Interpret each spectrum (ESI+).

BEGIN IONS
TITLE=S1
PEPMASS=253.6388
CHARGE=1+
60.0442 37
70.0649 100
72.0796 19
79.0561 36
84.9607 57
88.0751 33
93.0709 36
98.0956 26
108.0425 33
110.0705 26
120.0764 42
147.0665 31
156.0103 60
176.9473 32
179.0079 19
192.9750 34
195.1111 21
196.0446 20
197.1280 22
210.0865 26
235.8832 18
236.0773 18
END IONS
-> Unknown. Eluted at 5.4 min.

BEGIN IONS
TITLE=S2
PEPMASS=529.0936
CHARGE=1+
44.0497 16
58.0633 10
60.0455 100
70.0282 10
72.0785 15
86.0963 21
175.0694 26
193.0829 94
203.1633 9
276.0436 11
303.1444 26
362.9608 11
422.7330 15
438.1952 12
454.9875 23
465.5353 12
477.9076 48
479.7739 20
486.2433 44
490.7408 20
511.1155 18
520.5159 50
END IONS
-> Small ions: 86.0963 C5H12N+, 70.0282 C3H4NO+, 60.0455 C2H6NO+, 44.0497 C2H6N+. Eluted at 5.2 min.

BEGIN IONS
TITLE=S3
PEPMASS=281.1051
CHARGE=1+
60.0800 100 C3H10N+
67.0547 21 C5H7+
86.0961 41 C5H12N+
109.1021 15 C8H13+
114.9457 15
122.0880 30
125.0688 22
133.0968 32 C5H13N2O2+
152.0997 15
180.0197 75 C9H7ClNO+
181.0820 17
187.1120 27 C13H15O+ (loss of CH3ClN2O)
204.9000 14
205.1166 18
218.1526 35
222.0309 72 C11H9ClNO2+ (loss of C3H9N)
235.0255 18
235.1829 20
236.0897 17
236.1631 24
238.9668 15
281.1081 18 precursor
END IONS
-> Best ion formula, uncertain: C14H18ClN2O2+. (p = 0.75). Eluted at 5.6 min.

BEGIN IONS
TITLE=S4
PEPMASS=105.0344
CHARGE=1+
46.9874 7
51.0229 90 C4H3+ (loss of C3H2O)
60.9859 26
61.0172 1
62.9816 14
64.9763 7
65.0379 15
76.9255 7
77.0384 100 C6H5+ (loss of CO)
77.0736 1
79.0533 10
END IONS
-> Best ion formula, uncertain: C7H5O+. (p = 0.80). Eluted at 5.4 min.

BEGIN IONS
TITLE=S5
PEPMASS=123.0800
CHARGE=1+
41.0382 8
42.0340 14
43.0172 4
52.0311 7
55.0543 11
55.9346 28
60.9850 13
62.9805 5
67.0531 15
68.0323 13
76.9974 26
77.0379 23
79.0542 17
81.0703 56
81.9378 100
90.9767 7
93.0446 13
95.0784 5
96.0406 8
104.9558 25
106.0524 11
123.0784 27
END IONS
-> Best ion formula, uncertain: C8H11O+. Some main peaks are unassigned, so the spectrum may be mixed. Eluted at 5.6 min.

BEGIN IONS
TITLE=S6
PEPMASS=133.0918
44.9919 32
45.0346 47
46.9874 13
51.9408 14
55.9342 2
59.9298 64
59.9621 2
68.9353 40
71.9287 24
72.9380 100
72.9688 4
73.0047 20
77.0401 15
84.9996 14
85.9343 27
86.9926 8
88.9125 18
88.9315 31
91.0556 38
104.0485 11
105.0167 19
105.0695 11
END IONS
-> Not annotated. Eluted at 5.5 min.

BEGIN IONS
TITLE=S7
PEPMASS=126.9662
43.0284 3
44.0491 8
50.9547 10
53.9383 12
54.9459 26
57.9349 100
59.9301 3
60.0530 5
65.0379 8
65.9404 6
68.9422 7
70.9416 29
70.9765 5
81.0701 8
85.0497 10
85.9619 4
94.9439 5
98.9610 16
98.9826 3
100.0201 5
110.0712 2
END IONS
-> Reads as inorganic or metal-containing ion. (p = 0.80). Eluted at 5.4 min.

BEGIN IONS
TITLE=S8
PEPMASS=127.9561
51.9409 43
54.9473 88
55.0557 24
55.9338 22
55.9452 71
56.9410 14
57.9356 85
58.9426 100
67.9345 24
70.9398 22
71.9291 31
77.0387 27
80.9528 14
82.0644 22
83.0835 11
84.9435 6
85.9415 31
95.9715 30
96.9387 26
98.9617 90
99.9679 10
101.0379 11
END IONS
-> Reads as inorganic or metal-containing ion. (p = 0.80). Eluted at 5.7 min.

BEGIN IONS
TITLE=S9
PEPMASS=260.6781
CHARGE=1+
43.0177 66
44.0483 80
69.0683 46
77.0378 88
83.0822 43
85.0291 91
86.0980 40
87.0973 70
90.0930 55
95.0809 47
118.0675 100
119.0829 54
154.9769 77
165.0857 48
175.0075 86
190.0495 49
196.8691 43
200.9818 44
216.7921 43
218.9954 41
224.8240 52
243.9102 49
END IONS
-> Small ions: 44.0483 C2H6N+, 43.0177 C2H3O+. Eluted at 5.5 min.

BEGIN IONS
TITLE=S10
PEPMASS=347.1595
60.0563 11
70.0645 100 C4H8N+
71.0691 13
86.0961 69 C5H12N+
110.0695 17
120.0793 20
151.1245 18
155.0812 13 C7H11N2O2+
195.1107 40
209.1354 10
227.1120 9
227.1400 11 C11H19N2O3+
254.1610 28
273.1249 53 C15H17N2O3+ (loss of C3H6O2)
274.1052 26 C15H16NO4+ (loss of C3H7NO)
287.0010 11
287.1354 11
303.0239 29
304.1437 10 C16H20N2O4+•
315.1308 72
329.1490 33 C18H21N2O4+ (loss of H2O)
347.1627 22 precursor
END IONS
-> Best ion formula, uncertain: C18H23N2O5+. (p = 0.58). Eluted at 5.3 min.

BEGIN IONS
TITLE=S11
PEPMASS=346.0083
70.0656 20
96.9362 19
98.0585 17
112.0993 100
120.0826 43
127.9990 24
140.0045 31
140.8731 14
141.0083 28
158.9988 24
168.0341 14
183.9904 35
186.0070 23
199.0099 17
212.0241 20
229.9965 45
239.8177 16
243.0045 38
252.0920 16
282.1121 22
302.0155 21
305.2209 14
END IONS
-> Small ions: 70.0656 C4H8N+. Eluted at 5.6 min.

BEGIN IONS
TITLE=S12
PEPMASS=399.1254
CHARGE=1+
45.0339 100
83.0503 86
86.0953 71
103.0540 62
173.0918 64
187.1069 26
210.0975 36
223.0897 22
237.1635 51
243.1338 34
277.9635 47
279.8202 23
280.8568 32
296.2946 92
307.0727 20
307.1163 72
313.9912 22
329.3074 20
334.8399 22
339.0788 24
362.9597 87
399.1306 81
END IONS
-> Small ions: 103.0540 C8H7+, 86.0953 C5H12N+, 83.0503 C5H7O+, 45.0339 C2H5O+. Eluted at 5.5 min.

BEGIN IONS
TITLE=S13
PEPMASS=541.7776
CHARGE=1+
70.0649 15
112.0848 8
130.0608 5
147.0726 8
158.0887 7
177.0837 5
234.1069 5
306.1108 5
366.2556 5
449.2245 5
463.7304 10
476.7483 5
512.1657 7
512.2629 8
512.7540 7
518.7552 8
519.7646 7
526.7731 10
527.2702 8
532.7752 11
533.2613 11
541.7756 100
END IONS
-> Precursor loses C6H6 to 463.7304. Small ions: 70.0649 C4H8N+. Eluted at 5.4 min.

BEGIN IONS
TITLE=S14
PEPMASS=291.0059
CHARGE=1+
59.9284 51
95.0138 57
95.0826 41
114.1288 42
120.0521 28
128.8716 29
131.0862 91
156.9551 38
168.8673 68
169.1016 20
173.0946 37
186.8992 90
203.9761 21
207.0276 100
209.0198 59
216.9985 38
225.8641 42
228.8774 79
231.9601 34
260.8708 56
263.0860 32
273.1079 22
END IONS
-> Small ions: 95.0138 C5H3O2+. Eluted at 5.3 min.

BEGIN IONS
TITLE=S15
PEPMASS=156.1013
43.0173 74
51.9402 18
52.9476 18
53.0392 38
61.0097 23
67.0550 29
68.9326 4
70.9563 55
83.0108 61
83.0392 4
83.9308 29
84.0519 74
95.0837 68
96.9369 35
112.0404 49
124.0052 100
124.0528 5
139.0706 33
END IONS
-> Best ion formula, uncertain: C8H14NO2+. Some main peaks are unassigned, so the spectrum may be mixed. Eluted at 5.4 min.

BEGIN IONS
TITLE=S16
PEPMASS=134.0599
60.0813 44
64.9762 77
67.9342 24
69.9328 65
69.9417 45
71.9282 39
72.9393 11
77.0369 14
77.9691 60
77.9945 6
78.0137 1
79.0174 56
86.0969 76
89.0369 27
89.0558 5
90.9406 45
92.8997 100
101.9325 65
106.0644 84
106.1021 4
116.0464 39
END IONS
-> C8H8NO+; most likely C8H7NO as [M+H]+. No structure assigned. Some main peaks are unassigned, so the spectrum may be mixed. Eluted at 5.5 min.

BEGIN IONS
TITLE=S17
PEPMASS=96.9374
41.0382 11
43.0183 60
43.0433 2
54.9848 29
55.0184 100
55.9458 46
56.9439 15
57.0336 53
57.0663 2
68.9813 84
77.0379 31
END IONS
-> Not annotated. Eluted at 5.2 min.

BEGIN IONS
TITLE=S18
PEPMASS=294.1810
56.0490 9 C3H6N+
84.0795 36 C5H10N+
90.9778 5
102.9785 7
110.0579 4
120.0810 100 C8H10N+
129.1028 31 C6H13N2O+
130.0853 51 C6H12NO2+
147.1128 62 C6H15N2O2+
161.0636 5
176.8761 3
176.9964 3
178.9751 11
188.9834 9
198.0978 9
212.1533 4
221.8829 13
230.9104 11
231.9563 5
249.1626 3
266.8994 6
276.1278 8
END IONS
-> [M+H]+ of C15H23N3O3; a weak lead is phenylalanyllysine, NCCCCC(NC(=O)C(N)Cc1ccccc1)C(=O)O or something close to it. (p = 0.70). Eluted at 5.5 min.
Candidates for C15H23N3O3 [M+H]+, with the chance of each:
- phenylalanyllysine, NCCCCC(NC(=O)C(N)Cc1ccccc1)C(=O)O (0.70)
- not listed (0.30)

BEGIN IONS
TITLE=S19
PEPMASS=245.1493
81.0705 55 C6H9+
81.1070 2
84.0438 80 C4H6NO+
84.9346 19
86.0958 46 C5H12N+
93.9722 9
105.0673 23
116.0684 39
129.0651 44 C5H9N2O2+
130.0495 100 C5H8NO3+
131.0590 22 C8H7N2+
139.8643 35
168.8628 13
170.0572 20 C8H10O4+•
170.8647 14
171.8532 23
181.0482 7
184.8453 27
189.8686 50
198.9140 20
200.8521 18
213.1073 34
END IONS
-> [M+H]+ of C11H20N2O4; a weak lead is hexanoylglutamine, CCCCCC(=O)NC(CCC(N)=O)C(=O)O or something close to it. Likely class: Carboxylic acids and derivatives. (p = 0.62). Eluted at 5.5 min.
Candidates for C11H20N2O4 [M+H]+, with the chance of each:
- hexanoylglutamine, CCCCCC(=O)NC(CCC(N)=O)C(=O)O (0.38)
- isocaproylglutamine, CC(C)CCC(=O)NC(CCC(N)=O)C(=O)O (0.14)
- not listed (0.48)

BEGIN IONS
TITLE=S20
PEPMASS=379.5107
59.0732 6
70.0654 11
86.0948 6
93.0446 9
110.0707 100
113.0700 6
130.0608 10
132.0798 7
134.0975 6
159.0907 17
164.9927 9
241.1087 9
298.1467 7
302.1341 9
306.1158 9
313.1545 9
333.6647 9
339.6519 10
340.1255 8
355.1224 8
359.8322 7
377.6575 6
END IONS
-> Small ions: 70.0654 C4H8N+. Eluted at 5.4 min.

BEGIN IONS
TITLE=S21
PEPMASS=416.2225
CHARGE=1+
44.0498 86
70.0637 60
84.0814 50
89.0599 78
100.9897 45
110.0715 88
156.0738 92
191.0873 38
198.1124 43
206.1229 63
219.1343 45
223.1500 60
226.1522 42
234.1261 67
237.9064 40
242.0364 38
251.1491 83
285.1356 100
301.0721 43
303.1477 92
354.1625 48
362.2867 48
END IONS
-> Small ions: 89.0599 C4H9O2+, 84.0814 C5H10N+, 44.0498 C2H6N+. Eluted at 5.5 min.

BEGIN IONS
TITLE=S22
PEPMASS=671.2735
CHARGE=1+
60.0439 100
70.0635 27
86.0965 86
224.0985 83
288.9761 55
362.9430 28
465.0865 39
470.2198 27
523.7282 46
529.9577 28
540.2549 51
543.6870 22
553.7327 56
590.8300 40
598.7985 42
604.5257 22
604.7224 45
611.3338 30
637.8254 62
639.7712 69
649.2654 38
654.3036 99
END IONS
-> Small ions: 86.0965 C5H12N+, 60.0439 C2H6NO+. Eluted at 5.7 min.

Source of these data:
Source: Homo sapiens
Mass spectrometer: 6545 Q-TOF LC/MS
Run details: method: reversed-phase LC; dose: 5 uL injection
Project: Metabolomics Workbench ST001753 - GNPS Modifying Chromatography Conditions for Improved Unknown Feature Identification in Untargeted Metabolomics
Tags: GNPS
